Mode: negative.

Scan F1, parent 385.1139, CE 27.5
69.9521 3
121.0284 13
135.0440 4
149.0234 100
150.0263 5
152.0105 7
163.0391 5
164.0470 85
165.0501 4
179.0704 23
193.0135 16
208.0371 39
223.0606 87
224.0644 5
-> Best ion formula, uncertain: C17H21O10-. This spectrum alone may not be enough to confirm it.

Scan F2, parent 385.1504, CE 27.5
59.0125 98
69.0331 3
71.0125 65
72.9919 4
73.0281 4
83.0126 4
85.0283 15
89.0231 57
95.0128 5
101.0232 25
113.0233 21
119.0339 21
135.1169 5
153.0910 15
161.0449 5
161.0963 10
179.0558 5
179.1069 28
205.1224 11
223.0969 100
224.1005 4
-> Best ion formula, uncertain: C18H25O9-. This spectrum alone may not be enough to confirm it.

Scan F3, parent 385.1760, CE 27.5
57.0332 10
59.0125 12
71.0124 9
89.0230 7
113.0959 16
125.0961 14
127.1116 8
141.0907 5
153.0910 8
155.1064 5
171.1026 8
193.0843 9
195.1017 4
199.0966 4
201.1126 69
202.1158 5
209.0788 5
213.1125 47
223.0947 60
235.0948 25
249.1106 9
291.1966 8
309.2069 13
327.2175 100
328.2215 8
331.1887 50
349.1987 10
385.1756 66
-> Likely metal adduct ion.

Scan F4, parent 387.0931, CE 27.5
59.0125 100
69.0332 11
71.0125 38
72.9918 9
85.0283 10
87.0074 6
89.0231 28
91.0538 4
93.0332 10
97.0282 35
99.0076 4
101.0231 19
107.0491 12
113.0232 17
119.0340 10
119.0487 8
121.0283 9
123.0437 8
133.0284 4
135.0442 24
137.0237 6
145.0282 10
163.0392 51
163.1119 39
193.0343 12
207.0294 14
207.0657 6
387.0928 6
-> Ion C16H19O11-, likely [M-H]- of C16H20O11; structure open.

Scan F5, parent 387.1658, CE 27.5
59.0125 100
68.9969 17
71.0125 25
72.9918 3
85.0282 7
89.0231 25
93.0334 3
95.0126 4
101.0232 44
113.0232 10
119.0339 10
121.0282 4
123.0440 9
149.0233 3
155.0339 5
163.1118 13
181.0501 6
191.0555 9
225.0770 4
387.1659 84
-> Best ion formula, uncertain: C18H27O9-. This spectrum alone may not be enough to confirm it.

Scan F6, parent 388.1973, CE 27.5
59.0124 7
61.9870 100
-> Best ion formula, uncertain: C18H30NO8-.

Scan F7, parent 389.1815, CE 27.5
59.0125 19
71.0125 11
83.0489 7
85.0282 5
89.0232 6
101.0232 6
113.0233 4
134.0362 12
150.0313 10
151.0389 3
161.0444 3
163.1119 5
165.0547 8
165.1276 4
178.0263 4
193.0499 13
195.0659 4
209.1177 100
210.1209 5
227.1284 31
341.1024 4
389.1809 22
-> Best ion formula, uncertain: C18H29O9-. This spectrum alone may not be enough to confirm it.

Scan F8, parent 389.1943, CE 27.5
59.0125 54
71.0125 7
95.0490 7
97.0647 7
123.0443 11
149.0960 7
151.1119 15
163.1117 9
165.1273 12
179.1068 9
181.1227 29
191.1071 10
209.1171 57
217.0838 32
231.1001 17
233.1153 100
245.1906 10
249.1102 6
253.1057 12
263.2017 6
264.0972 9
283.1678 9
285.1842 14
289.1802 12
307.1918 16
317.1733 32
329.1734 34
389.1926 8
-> Precursor loses C2H4O2 to 329.1734.

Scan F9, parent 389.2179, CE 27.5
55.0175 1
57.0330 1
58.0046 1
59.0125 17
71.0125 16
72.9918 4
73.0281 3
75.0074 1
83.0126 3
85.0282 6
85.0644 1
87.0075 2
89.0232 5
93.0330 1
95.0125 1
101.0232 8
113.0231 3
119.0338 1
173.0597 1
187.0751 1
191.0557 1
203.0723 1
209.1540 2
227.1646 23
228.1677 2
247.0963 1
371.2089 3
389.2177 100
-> Precursor loses H2O to 371.2089, C6H10O5 to 227.1646, C6H12O6 to 209.1540.

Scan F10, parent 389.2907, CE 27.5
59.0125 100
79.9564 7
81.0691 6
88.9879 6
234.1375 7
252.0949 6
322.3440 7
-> Best ion formula, uncertain: C21H41O6-.

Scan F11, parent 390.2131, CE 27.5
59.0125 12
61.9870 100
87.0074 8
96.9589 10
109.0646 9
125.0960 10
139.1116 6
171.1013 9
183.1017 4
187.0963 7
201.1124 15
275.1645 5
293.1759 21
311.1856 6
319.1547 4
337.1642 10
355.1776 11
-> Best ion formula, uncertain: C18H32NO8-.

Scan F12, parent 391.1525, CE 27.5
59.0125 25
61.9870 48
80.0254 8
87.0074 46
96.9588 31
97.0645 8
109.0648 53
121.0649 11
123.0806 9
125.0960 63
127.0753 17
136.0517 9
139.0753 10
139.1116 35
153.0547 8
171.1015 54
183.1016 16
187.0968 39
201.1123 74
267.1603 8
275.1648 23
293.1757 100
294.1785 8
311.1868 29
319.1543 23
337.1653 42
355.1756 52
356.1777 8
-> Precursor loses HPO3 to 311.1868, H3PO4 to 293.1757. Small ions: 80.0254 C3H2N3-.

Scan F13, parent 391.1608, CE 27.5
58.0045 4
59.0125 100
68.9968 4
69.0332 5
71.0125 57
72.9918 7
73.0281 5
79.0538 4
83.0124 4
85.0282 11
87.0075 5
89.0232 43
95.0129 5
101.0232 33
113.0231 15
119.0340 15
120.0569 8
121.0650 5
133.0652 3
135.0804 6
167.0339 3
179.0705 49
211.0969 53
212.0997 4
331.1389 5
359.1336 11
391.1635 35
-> Ion C17H27O10-, likely [M-H]- of C17H28O10; structure open.

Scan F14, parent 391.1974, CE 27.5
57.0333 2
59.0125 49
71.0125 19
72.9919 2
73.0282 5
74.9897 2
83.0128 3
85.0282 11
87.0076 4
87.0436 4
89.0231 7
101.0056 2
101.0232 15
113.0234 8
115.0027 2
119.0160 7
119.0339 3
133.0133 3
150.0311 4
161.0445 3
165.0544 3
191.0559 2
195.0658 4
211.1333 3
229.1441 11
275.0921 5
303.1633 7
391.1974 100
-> Ion C18H31O9-, likely [M-H]- of C18H32O9; structure open.

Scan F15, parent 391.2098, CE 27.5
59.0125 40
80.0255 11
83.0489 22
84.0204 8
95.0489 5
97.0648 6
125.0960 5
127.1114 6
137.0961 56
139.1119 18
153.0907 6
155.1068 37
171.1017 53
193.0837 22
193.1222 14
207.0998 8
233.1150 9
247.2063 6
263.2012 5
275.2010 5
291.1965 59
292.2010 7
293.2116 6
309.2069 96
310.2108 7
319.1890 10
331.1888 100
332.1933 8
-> Precursor loses C2H4O2 to 331.1888. Small ions: 80.0255 C3H2N3-.

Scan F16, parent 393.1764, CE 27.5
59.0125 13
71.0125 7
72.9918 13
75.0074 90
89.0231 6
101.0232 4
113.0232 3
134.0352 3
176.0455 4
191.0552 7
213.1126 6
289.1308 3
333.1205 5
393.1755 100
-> Composition C17H29O10-; not identified further.

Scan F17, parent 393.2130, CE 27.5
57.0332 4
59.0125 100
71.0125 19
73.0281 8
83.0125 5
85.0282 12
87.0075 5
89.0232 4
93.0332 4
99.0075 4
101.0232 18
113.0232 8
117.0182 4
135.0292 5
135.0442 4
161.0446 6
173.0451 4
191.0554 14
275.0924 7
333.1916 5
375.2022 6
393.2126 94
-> Best ion formula, uncertain: C18H33O9-. This spectrum alone may not be enough to confirm it.

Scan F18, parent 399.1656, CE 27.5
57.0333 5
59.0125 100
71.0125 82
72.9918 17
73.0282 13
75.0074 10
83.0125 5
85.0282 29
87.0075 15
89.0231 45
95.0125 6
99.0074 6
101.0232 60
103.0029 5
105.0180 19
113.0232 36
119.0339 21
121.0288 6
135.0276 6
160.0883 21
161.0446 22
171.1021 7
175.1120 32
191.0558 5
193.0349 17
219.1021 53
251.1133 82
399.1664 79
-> Precursor loses C6H12O6 to 219.1021. Small ions: 160.0883 C9H10N3-.

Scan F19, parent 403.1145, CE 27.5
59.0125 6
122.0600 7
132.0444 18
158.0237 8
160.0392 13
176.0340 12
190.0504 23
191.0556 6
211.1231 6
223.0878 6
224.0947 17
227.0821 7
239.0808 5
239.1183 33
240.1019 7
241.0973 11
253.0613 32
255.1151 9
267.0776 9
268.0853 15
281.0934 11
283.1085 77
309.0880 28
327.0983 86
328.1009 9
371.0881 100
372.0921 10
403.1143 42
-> Ion C19H19N2O8-, likely [M-H]- of C19H20N2O8; structure open.

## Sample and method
Organism listed for the study: Hydrangea macrophylla
Acquired on: Q Exactive
Project: Reference metabolome of Hydrangea macrophylla, several tissues, redundant spectra removed
